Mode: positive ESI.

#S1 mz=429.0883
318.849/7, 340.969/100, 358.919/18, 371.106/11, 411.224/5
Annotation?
Reads as siloxane background ion. A better scan would help confirm this. (p = 0.93). RT 567 s.

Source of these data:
Acquired on: LTQ Velos ETD
Sample: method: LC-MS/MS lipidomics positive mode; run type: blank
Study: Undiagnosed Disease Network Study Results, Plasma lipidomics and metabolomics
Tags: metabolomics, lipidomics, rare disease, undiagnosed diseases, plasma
